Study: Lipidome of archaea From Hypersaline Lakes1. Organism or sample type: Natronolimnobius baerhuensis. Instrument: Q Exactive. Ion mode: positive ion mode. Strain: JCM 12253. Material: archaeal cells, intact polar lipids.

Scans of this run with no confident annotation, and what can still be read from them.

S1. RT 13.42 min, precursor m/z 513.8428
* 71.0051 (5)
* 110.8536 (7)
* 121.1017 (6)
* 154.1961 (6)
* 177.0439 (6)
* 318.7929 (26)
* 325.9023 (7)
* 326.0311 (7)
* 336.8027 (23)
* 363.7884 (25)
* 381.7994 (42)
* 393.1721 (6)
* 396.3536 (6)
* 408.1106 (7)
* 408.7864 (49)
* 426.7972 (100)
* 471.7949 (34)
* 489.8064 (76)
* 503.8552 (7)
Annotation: Reads as inorganic or metal-containing ion.

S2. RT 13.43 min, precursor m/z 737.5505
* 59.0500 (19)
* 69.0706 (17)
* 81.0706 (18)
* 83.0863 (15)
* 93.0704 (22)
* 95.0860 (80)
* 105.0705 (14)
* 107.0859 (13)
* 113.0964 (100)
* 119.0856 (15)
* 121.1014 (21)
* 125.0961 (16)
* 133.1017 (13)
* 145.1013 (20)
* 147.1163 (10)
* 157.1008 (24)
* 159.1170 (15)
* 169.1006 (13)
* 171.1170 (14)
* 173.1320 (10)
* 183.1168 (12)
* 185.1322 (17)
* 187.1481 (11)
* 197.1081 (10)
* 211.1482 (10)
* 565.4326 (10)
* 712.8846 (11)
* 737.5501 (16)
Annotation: Small ions: 171.1170 C13H15+, 159.1170 C12H15+, 145.1013 C11H13+, 133.1017 C10H13+, 125.0961 C8H13O+, 121.1014 C9H13+, 119.0856 C9H11+, 113.0964 C7H13O+, 107.0859 C8H11+, 105.0705 C8H9+, 95.0860 C7H11+, 93.0704 C7H9+, 83.0863 C6H11+, 81.0706 C6H9+, 69.0706 C5H9+.

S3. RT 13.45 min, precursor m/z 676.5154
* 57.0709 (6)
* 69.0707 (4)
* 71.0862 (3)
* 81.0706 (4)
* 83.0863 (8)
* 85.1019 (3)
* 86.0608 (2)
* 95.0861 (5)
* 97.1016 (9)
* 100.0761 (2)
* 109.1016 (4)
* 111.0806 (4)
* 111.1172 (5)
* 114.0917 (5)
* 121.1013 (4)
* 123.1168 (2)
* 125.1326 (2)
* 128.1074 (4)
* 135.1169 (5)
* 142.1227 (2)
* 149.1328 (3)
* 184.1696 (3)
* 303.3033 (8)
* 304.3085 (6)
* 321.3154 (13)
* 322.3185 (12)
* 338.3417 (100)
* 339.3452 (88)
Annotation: Small ions: 135.1169 C10H15+, 114.0917 C6H12NO+, 111.1172 C8H15+, 97.1016 C7H13+, 95.0861 C7H11+, 83.0863 C6H11+.

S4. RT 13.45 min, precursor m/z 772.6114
* 57.0708 (26) <C4H9+>
* 69.0707 (13) <C5H9+>
* 71.0863 (25) <C5H11+>
* 73.0655 (7) <C4H9O+>
* 81.0704 (13) <C6H9+>
* 85.1019 (11) <C6H13+>
* 87.0447 (12) <C4H7O2+>
* 89.0603 (100) <C4H9O2+>
* 95.0861 (9) <C7H11+>
* 99.0811 (8) <C6H11O+>
* 107.0859 (8) <C8H11+>
* 109.1015 (11) <C8H13+>
* 111.0804 (12) <C7H11O+>
* 117.0913 (12) <C6H13O2+>
* 121.1013 (20) <C9H13+>
* 133.0860 (64) <C6H13O3+>
* 137.1327 (17) <C10H17+>
* 145.1016 (8) <C11H13+>
* 157.1010 (8) <C12H13+>
* 171.1177 (8) <C13H15+>
* 177.1121 (26) <C8H17O4+>
* 177.1641 (44) <C13H21+>
* 195.1742 (47) <C13H23O+>
* 213.1847 (19)
* 221.1372 (7)
* 712.9029 (7)
* 755.5903 (28) <C40H83O12+ loss of NH3>
* 772.6132 (89) <precursor>
Annotation: Likely formula C40H82O12 ([M+NH4]+, ion C40H86NO12+). Class: Organooxygen compounds. This scan alone may not settle the call.
Chance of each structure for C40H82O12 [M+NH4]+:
- CCCCCCCCCCCCCCCCCCOCCOCCOCCOCCOCCOCCOCCOCCOCCOCCOCCO, p=41%
- not listed, p=59%

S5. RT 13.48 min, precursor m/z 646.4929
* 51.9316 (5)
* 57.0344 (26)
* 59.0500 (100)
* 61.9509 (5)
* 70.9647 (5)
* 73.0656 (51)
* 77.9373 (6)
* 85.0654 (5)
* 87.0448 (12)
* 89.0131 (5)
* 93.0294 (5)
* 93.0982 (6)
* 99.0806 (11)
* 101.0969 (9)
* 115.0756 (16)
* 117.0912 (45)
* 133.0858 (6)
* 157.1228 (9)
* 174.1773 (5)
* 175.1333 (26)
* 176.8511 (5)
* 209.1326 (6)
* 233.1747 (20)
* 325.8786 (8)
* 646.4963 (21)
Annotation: Small ions: 157.1228 C9H17O2+, 117.0912 C6H13O2+, 115.0756 C6H11O2+, 101.0969 C6H13O+, 99.0806 C6H11O+, 87.0448 C4H7O2+, 85.0654 C5H9O+, 73.0656 C4H9O+.

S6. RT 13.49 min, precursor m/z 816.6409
* 57.0344 (24) <C3H5O+>
* 57.0707 (8) <C4H9+>
* 59.0500 (100) <C3H7O+>
* 71.0863 (9) <C5H11+>
* 73.0656 (3)
* 83.0861 (3)
* 85.1018 (7) <C6H13+>
* 87.0448 (18) <C4H7O2+>
* 89.0602 (46) <C4H9O2+>
* 97.1014 (3)
* 99.0807 (14) <C6H11O+>
* 101.0965 (9) <C6H13O+>
* 108.0860 (9)
* 115.0756 (21) <C6H11O2+>
* 117.0912 (47) <C6H13O2+>
* 133.0861 (30) <C6H13O3+>
* 137.1066 (4)
* 157.1222 (9) <C9H17O2+>
* 159.1380 (4) <C9H19O2+>
* 175.1329 (25) <C9H19O3+>
* 177.1122 (13) <C8H17O4+>
* 233.1745 (17)
* 291.2169 (8) <C15H31O5+>
* 341.3409 (5)
* 349.2582 (6)
* 407.2994 (4)
* 799.6116 (11)
* 816.6416 (35) <precursor>
Annotation: Likely formula C42H86O13 ([M+NH4]+, ion C42H90NO13+). This scan alone may not settle the call.
Chance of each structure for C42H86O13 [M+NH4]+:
- CCCCCCCCCCCCCCCCCCOCCOCCOCCOCCOCCOCCOCCOCCOCCOCCOCCOCCO, p=30%
- not listed, p=70%

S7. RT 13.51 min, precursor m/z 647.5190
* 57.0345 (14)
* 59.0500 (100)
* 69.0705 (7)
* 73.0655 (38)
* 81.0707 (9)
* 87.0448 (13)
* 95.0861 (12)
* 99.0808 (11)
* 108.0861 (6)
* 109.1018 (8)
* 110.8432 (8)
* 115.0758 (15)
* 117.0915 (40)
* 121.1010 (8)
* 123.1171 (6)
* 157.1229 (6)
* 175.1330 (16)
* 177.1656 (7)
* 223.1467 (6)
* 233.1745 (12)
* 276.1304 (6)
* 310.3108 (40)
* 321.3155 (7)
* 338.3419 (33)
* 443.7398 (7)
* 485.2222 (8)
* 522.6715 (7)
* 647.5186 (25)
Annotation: Small ions: 157.1229 C9H17O2+, 123.1171 C9H15+, 117.0915 C6H13O2+, 115.0758 C6H11O2+, 109.1018 C8H13+, 99.0808 C6H11O+, 95.0861 C7H11+, 87.0448 C4H7O2+, 81.0707 C6H9+, 73.0655 C4H9O+, 69.0705 C5H9+.

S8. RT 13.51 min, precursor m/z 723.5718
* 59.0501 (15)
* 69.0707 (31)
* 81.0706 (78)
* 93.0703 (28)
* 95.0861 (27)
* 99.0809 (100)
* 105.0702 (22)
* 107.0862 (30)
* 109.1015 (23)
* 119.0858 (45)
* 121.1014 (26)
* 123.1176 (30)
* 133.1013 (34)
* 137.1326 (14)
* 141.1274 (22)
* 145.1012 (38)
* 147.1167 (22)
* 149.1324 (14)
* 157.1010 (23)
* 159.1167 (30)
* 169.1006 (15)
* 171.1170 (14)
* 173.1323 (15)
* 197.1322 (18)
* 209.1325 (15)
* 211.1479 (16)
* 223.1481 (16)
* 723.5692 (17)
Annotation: Small ions: 171.1170 C13H15+, 145.1012 C11H13+, 137.1326 C10H17+, 133.1013 C10H13+, 123.1176 C9H15+, 121.1014 C9H13+, 119.0858 C9H11+, 109.1015 C8H13+, 107.0862 C8H11+, 105.0702 C8H9+, 99.0809 C6H11O+, 95.0861 C7H11+, 93.0703 C7H9+, 81.0706 C6H9+, 69.0707 C5H9+.

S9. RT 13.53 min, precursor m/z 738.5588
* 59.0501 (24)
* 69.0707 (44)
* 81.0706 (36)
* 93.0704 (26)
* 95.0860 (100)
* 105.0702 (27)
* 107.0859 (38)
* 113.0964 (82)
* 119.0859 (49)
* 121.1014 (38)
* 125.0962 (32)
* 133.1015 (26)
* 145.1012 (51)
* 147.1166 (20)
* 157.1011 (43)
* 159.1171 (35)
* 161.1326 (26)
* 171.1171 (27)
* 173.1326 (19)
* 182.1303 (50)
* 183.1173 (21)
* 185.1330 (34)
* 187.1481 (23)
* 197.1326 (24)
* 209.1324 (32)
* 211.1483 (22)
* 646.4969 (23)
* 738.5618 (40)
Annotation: Small ions: 173.1326 C13H17+, 171.1171 C13H15+, 159.1171 C12H15+, 133.1015 C10H13+, 125.0962 C8H13O+, 121.1014 C9H13+, 119.0859 C9H11+, 113.0964 C7H13O+, 107.0859 C8H11+, 105.0702 C8H9+, 95.0860 C7H11+, 93.0704 C7H9+, 81.0706 C6H9+, 69.0707 C5H9+.

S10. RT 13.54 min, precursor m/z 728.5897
* 57.0342 (5) <C3H5O+>
* 57.0707 (18) <C4H9+>
* 59.0499 (6) <C3H7O+>
* 71.0863 (20) <C5H11+>
* 73.0655 (11) <C4H9O+>
* 85.1017 (13) <C6H13+>
* 87.0446 (7) <C4H7O2+>
* 89.0603 (100)
* 97.1016 (6) <C7H13+>
* 111.1172 (6) <C8H15+>
* 117.0910 (8) <C6H13O2+>
* 121.1015 (6) <C9H13+>
* 133.0862 (75)
* 177.1120 (26)
* 187.7973 (5)
* 198.0712 (4)
* 233.9599 (5)
* 341.3412 (7)
* 444.1969 (5)
* 637.8842 (5)
* 639.0780 (6)
* 711.5603 (29)
* 712.9279 (8)
* 728.5875 (72) <precursor>
Annotation: [M+NH4]+ of C38H78O11; a weak lead is CCCCCCCCCCCCCCCCCCOCCOCCOCCOCCOCCOCCOCCOCCOCCOCCO or something close to it.
Chance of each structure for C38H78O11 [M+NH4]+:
- CCCCCCCCCCCCCCCCCCOCCOCCOCCOCCOCCOCCOCCOCCOCCOCCO, p=53%
- not listed, p=47%

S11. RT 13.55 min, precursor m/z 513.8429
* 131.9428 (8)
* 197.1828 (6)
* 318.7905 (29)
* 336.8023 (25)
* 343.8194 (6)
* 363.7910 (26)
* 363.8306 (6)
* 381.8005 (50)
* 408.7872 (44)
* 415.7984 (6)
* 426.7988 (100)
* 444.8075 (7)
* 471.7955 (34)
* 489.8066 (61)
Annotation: Reads as inorganic or metal-containing ion.

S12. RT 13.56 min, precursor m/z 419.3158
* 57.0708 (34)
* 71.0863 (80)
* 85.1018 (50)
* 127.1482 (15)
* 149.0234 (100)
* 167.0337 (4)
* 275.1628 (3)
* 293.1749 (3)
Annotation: Small ions: 127.1482 C9H19+, 85.1018 C6H13+, 71.0863 C5H11+.

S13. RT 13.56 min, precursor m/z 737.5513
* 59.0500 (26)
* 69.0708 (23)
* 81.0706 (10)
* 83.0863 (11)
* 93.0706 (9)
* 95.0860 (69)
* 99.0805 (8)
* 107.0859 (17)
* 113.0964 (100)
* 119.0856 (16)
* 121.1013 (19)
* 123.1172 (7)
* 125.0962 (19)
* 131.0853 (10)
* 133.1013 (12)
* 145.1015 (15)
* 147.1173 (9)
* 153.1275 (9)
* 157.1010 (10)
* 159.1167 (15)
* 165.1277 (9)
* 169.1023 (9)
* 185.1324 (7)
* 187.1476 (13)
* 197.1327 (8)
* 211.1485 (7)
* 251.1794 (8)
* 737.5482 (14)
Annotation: Small ions: 169.1023 C13H13+, 165.1277 C11H17O+, 153.1275 C10H17O+, 147.1173 C11H15+, 145.1015 C11H13+, 133.1013 C10H13+, 125.0962 C8H13O+, 123.1172 C9H15+, 121.1013 C9H13+, 119.0856 C9H11+, 113.0964 C7H13O+, 107.0859 C8H11+, 99.0805 C6H11O+, 95.0860 C7H11+, 93.0706 C7H9+, 83.0863 C6H11+, 81.0706 C6H9+. Tentative formulas, best first: C50H73O4+ (score 0.38, explains 72%).

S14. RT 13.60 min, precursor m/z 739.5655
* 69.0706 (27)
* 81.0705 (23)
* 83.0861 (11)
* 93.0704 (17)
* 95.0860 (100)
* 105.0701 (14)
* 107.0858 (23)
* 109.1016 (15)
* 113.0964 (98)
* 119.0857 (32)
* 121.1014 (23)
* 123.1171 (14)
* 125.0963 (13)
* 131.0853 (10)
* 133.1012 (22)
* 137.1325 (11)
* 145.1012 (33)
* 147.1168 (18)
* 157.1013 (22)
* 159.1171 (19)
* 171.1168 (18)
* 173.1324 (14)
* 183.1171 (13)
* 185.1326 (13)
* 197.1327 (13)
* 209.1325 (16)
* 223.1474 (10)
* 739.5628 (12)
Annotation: Tentative formulas, best first: C50H75O4+ (score 0.50, explains 84%). If right, neutral C50H74O4, [M+H]+. Under C50H75O4+: main product ions: 209.1325 C16H17+, 197.1327 C15H17+, 185.1326 C14H17+, 183.1171 C14H15+, 173.1324 C13H17+, 171.1168 C13H15+, 159.1171 C12H15+, 157.1013 C12H13+, 147.1168 C11H15+, 145.1012 C11H13+, 137.1325 C10H17+, 133.1012 C10H13+, 131.0853 C10H11+, 125.0963 C8H13O+, 123.1171 C9H15+, 121.1014 C9H13+, 119.0857 C9H11+, 113.0964 C7H13O+, 109.1016 C8H13+, 107.0858 C8H11+, 105.0701 C8H9+, 95.0860 C7H11+, 93.0704 C7H9+, 83.0861 C6H11+, 81.0705 C6H9+, 69.0706 C5H9+.

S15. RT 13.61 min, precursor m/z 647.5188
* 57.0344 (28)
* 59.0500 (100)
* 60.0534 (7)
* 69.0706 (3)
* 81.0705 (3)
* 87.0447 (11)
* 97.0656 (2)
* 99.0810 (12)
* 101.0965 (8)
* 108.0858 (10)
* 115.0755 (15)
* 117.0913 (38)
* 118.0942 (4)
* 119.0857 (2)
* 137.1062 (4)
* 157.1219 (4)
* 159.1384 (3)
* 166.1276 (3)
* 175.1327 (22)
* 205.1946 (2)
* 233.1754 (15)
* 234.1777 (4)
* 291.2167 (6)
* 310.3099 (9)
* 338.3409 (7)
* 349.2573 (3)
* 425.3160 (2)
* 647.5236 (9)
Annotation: Small ions: 117.0913 C6H13O2+, 115.0755 C6H11O2+, 101.0965 C6H13O+, 99.0810 C6H11O+, 87.0447 C4H7O2+.

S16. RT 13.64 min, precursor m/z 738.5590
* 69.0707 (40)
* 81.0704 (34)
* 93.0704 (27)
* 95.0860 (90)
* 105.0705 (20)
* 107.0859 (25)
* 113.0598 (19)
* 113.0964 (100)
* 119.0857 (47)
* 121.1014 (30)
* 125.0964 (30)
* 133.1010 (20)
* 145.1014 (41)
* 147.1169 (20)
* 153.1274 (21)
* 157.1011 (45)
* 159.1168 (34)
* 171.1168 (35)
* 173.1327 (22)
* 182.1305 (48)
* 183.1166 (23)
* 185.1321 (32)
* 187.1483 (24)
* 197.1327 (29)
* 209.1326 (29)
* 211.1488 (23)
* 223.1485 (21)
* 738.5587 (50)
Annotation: Small ions: 173.1327 C13H17+, 145.1014 C11H13+, 125.0964 C8H13O+, 121.1014 C9H13+, 119.0857 C9H11+, 113.0964 C7H13O+, 113.0598 C6H9O2+, 107.0859 C8H11+, 105.0705 C8H9+, 95.0860 C7H11+, 93.0704 C7H9+, 81.0704 C6H9+, 69.0707 C5H9+.

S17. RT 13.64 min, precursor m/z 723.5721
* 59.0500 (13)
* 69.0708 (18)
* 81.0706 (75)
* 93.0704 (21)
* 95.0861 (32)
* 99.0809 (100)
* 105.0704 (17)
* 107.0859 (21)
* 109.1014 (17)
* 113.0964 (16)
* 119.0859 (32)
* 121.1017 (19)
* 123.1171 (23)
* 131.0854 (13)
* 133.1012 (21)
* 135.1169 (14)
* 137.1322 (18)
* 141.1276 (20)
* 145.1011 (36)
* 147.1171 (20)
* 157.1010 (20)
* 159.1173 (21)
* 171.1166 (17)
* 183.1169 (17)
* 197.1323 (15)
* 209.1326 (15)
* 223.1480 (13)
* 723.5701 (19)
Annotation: Small ions: 159.1173 C12H15+, 147.1171 C11H15+, 141.1276 C9H17O+, 135.1169 C10H15+, 133.1012 C10H13+, 123.1171 C9H15+, 121.1017 C9H13+, 119.0859 C9H11+, 113.0964 C7H13O+, 109.1014 C8H13+, 107.0859 C8H11+, 105.0704 C8H9+, 99.0809 C6H11O+, 95.0861 C7H11+, 93.0704 C7H9+, 81.0706 C6H9+.

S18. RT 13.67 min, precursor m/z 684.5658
* 57.0708 (20) <C4H9+>
* 69.0707 (5) <C5H9+>
* 71.0863 (23) <C5H11+>
* 73.0654 (9) <C4H9O+>
* 81.0705 (6) <C6H9+>
* 83.0862 (4) <C6H11+>
* 85.1018 (16) <C6H13+>
* 87.0447 (6) <C4H7O2+>
* 89.0603 (100)
* 95.0861 (7) <C7H11+>
* 97.1016 (10) <C7H13+>
* 99.1174 (5) <C7H15+>
* 107.0857 (4)
* 111.1170 (5) <C8H15+>
* 113.0961 (4) <C7H13O+>
* 117.0916 (9) <C6H13O2+>
* 119.0858 (8) <C9H11+>
* 133.0861 (64)
* 145.1013 (5) <C11H13+>
* 157.1013 (4) <C12H13+>
* 159.1172 (5) <C12H15+>
* 177.1123 (28)
* 221.1378 (5)
* 341.3421 (7) <C22H45O2+>
* 385.3671 (4)
* 415.2544 (8) <C18H39O10+>
* 667.5347 (35)
* 684.5613 (62) <precursor>
Annotation: [M+NH4]+ of C36H74O10; a weak lead is CCCCCCCCCCCCCCCCCCOCCOCCOCCOCCOCCOCCOCCOCCOCCO or something close to it.
Chance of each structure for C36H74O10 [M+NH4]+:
- CCCCCCCCCCCCCCCCCCOCCOCCOCCOCCOCCOCCOCCOCCOCCO, p=41%
- not listed, p=59%

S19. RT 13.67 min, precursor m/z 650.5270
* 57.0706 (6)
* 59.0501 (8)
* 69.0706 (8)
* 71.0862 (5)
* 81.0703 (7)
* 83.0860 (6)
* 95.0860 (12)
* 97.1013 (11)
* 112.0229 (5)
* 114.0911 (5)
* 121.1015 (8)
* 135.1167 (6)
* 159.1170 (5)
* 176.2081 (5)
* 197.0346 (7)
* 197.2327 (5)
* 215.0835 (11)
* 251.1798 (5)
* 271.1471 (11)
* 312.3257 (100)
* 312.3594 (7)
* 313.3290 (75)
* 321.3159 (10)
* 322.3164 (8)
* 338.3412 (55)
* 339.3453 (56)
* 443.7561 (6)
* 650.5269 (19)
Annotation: Small ions: 159.1170 C12H15+, 121.1015 C9H13+, 97.1013 C7H13+, 95.0860 C7H11+, 83.0860 C6H11+, 81.0703 C6H9+, 71.0862 C5H11+, 69.0706 C5H9+, 57.0706 C4H9+.
